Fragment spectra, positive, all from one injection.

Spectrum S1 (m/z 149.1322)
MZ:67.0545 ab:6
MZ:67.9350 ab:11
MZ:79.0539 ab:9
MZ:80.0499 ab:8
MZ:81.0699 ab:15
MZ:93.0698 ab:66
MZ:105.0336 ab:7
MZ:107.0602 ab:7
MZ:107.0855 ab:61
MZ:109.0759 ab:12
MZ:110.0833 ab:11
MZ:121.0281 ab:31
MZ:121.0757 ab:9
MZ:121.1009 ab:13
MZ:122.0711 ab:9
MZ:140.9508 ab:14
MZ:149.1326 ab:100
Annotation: Composition C11H17+; not identified further. A better scan would help confirm this. Eluted at 501 s.
Peak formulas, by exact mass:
  67.0545 C5H7+ loss of C6H10
  79.0539 C6H7+ loss of C5H10
  81.0699 C6H9+ loss of C5H8
  93.0698 C7H9+ loss of C4H8
  107.0855 C8H11+ loss of C3H6
  121.1009 C9H13+ loss of C2H4
  149.1326 C11H17+ precursor

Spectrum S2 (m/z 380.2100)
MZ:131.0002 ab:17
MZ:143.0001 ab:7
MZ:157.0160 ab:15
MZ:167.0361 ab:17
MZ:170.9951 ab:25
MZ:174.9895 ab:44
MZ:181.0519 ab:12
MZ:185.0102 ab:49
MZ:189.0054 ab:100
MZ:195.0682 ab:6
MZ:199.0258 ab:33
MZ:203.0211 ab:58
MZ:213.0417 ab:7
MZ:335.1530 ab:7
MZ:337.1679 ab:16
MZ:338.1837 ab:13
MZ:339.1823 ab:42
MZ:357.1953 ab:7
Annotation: Reads as metal adduct ion. Eluted at 502 s.

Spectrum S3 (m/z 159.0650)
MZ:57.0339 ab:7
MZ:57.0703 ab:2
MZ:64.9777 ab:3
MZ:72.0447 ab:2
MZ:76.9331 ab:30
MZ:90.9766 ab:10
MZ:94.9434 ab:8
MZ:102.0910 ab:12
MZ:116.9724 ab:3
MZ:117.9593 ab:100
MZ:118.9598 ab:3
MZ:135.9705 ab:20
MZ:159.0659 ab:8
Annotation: Reads as inorganic or metal-containing ion. A better scan would help confirm this. Eluted at 502 s.

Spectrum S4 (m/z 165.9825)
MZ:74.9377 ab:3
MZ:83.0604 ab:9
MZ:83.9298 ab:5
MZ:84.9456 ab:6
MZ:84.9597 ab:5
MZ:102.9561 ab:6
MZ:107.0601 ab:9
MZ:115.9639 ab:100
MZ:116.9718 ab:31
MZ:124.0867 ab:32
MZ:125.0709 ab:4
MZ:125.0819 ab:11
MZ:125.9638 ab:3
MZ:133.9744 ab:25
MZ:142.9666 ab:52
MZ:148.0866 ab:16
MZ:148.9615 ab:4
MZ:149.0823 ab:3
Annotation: Reads as inorganic or metal-containing ion. Eluted at 502 s.

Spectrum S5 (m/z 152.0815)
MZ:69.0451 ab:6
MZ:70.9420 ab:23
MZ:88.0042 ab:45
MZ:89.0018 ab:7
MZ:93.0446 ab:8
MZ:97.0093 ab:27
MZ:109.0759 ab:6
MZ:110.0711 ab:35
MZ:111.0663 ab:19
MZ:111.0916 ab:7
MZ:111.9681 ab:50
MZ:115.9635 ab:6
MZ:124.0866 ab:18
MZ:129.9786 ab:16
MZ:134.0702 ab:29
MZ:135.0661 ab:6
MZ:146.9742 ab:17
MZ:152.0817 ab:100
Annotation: Ion formula probably C7H10N3O+. Eluted at 504 s.

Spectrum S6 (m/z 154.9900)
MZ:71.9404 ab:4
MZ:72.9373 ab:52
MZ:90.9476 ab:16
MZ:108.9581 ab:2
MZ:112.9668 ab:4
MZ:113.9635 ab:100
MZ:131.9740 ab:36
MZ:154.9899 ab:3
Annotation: Reads as inorganic or metal-containing ion. Eluted at 505 s.

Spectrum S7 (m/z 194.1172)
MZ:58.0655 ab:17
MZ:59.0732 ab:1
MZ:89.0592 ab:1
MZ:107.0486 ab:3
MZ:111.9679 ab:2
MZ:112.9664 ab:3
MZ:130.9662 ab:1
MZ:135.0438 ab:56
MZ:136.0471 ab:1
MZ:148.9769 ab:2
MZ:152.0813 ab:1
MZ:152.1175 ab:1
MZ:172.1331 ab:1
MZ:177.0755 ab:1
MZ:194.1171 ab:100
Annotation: [M]+ of C11H16NO2; best candidate, uncertain: (4-carboxyphenyl)methyl-trimethylazanium, C[N+](C)(C)Cc1ccc(C(=O)O)cc1. Eluted at 509 s.
Peak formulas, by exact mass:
  58.0655 C3H8N+
  107.0486 C7H7O+ loss of C4H9NO
  135.0438 C8H7O2+ loss of C3H9N
  194.1171 C11H16NO2+ precursor
Candidates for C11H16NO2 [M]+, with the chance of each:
  (4-carboxyphenyl)methyl-trimethylazanium, C[N+](C)(C)Cc1ccc(C(=O)O)cc1 0.58
  (3-carboxyphenyl)methyl-trimethylazanium, C[N+](C)(C)Cc1cccc(C(=O)O)c1 0.06
  other 0.36

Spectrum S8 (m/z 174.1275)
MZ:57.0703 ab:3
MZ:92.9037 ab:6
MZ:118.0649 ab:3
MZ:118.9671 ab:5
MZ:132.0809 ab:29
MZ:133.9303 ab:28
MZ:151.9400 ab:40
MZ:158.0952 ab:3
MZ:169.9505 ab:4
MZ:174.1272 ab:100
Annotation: Composition C12H16N+; not identified further. A better scan would help confirm this. Eluted at 509 s.

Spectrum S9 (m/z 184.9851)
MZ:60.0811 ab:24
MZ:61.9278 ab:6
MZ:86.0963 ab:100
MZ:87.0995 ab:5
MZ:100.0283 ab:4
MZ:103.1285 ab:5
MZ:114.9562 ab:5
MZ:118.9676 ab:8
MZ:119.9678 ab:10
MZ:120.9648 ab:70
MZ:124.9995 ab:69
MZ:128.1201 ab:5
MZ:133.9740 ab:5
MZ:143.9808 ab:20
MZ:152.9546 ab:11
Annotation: Reads as inorganic or metal-containing ion. Eluted at 510 s.

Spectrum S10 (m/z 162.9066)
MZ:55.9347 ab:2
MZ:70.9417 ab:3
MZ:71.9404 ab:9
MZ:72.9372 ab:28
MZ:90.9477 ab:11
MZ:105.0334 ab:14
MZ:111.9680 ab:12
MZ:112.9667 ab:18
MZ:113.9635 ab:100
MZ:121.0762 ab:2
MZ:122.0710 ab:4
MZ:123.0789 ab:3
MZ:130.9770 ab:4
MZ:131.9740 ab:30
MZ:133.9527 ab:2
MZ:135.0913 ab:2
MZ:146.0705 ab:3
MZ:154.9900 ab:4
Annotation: Reads as inorganic or metal-containing ion. Eluted at 511 s.

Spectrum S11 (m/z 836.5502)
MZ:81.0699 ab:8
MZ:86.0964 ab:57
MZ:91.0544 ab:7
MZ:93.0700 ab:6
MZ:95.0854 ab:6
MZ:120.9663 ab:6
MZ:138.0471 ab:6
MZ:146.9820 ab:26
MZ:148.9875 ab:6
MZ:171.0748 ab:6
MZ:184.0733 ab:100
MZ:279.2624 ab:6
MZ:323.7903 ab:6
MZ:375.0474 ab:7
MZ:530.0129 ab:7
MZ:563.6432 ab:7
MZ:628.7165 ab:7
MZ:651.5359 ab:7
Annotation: By mass alone: 95.0854 C7H11+, 93.0700 C7H9+, 91.0544 C7H7+, 86.0964 C5H12N+, 81.0699 C6H9+. Eluted at 512 s.

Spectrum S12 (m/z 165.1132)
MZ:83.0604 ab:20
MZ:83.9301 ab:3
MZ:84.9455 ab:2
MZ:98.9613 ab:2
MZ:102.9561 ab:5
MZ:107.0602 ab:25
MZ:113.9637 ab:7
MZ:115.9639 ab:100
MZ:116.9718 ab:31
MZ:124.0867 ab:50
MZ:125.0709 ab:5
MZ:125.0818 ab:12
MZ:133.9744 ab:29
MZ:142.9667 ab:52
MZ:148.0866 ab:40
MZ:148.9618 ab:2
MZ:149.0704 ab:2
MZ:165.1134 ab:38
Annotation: Ion formula probably C8H13N4+. Some main peaks are unassigned, so the spectrum may be mixed. Eluted at 514 s.

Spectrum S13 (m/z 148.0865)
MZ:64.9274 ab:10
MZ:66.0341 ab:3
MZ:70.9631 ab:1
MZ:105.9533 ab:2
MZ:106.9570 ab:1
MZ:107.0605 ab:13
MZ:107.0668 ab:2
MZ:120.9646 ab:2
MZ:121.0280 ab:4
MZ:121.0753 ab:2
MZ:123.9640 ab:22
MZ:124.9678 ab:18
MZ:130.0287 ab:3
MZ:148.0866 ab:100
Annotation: Ion formula probably C8H10N3+. Eluted at 516 s.

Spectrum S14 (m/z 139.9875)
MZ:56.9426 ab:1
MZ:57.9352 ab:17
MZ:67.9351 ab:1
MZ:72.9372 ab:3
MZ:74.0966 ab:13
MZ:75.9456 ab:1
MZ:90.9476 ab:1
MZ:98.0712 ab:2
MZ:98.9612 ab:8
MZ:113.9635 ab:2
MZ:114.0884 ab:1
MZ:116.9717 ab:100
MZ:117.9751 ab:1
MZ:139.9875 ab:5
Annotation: Likely nickel adduct ion: NiC4H6N2+. Eluted at 518 s.

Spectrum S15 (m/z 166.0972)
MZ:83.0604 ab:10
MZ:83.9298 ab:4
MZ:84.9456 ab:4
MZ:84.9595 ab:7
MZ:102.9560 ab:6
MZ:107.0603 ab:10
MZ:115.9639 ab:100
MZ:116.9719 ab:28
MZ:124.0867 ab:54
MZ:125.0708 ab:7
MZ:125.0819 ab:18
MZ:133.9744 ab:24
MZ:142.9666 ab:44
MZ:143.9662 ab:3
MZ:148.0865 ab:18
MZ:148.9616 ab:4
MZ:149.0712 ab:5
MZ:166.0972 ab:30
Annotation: Ion formula probably C8H12N3O+. A better scan would help confirm this. Some main peaks are unassigned, so the spectrum may be mixed. Eluted at 519 s.

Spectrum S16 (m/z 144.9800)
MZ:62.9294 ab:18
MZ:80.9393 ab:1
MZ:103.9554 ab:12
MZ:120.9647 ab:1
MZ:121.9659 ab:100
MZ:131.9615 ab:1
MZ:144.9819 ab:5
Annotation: Reads as inorganic or metal-containing ion. A better scan would help confirm this. Eluted at 520 s.

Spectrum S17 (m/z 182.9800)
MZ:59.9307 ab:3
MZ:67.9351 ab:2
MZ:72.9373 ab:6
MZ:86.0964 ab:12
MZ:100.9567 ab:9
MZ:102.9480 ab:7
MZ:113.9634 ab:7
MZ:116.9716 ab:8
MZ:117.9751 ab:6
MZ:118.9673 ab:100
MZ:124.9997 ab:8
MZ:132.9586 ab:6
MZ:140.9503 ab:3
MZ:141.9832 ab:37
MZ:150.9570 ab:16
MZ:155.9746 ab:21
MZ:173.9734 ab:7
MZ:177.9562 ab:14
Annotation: Reads as inorganic or metal-containing ion. Eluted at 521 s.

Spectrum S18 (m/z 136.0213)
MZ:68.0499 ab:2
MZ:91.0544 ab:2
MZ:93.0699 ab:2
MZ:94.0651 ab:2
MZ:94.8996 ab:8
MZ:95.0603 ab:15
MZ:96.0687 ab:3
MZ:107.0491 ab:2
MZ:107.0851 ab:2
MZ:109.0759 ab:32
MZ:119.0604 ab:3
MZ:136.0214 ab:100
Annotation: Unassigned. Eluted at 522 s.

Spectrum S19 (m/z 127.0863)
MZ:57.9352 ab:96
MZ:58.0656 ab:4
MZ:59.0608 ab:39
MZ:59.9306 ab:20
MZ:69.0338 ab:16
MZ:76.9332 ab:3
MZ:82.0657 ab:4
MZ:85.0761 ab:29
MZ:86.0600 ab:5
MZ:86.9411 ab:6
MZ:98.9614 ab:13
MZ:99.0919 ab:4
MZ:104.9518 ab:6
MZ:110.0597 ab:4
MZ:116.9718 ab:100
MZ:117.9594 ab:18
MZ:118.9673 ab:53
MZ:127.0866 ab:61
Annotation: Likely formula C6H10N2O ([M+H]+, ion C6H11N2O+). Some main peaks are unassigned, so the spectrum may be mixed. Eluted at 525 s.

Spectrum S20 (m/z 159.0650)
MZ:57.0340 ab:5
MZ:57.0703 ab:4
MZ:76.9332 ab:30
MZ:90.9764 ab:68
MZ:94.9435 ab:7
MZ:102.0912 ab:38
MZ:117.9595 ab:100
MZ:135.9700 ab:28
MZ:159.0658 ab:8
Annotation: Reads as inorganic or metal-containing ion. Eluted at 532 s.

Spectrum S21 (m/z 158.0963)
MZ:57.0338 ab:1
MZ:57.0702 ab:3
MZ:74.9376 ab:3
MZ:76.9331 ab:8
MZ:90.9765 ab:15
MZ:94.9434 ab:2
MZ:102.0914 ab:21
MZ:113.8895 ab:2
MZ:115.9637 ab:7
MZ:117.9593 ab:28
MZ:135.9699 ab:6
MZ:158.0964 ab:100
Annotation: Reads as inorganic or metal-containing ion. A better scan would help confirm this. Eluted at 534 s.

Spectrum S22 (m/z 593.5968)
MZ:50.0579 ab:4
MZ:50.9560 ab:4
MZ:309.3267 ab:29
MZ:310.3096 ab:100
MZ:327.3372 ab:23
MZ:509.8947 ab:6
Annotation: Likely CCCCCCCCCCCCCCCCCC(=O)NCCNC(=O)CCCCCCCCCCCCCCCCC or a close isomer (C38H76N2O2, [M+H]+). Likely class: Fatty Acyls. Eluted at 536 s.
Peak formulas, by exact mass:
  309.3267 C20H41N2+
  310.3096 C20H40NO+
  327.3372 C20H43N2O+
Candidates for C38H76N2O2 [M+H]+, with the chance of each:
  CCCCCCCCCCCCCCCCCC(=O)NCCNC(=O)CCCCCCCCCCCCCCCCC 0.74
  other 0.26

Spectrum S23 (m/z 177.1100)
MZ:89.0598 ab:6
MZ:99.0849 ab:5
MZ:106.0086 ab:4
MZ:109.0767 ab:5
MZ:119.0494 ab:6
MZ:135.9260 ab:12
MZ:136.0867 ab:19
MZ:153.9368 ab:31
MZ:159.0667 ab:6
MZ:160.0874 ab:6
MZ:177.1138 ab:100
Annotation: Unknown. Eluted at 538 s.

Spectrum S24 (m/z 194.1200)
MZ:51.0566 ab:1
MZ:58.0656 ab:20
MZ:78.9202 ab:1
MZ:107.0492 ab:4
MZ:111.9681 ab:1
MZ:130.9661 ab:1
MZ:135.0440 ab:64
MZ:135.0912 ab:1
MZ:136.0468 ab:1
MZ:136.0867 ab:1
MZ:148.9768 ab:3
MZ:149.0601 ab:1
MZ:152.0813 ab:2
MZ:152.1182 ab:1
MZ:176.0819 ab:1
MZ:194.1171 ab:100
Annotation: Likely formula C11H15NO2 ([M+H]+, ion C11H16NO2+). Eluted at 539 s.
Peak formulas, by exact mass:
  58.0656 C3H8N+
  107.0492 C7H7O+ loss of C4H9NO
  135.0440 C8H7O2+ loss of C3H9N
  194.1171 C11H16NO2+ precursor
Candidates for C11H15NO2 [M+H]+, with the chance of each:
  Butyl 4-aminobenzoate, CCCCOC(=O)c1ccc(N)cc1 0.36
  pentyl pyridine-4-carboxylate, CCCCCOC(=O)c1ccncc1 0.04
  other 0.60

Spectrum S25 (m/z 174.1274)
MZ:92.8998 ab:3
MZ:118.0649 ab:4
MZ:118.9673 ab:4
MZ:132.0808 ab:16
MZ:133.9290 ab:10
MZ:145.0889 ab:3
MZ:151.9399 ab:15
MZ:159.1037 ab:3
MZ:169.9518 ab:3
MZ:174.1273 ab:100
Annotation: [M+H]+ of C12H15N, probably 2,2,4-Trimethyl-1,2-dihydroquinoline, CC1=CC(C)(C)Nc2ccccc21. Eluted at 539 s.

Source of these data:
Source: Mus musculus
Mass spectrometer: Q Exactive
Preparation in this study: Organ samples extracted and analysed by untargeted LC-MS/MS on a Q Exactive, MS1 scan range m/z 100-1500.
Sample metadata: sex: female; material: lung
Data set: ABX 3D Mouse Plates 22-28
Repository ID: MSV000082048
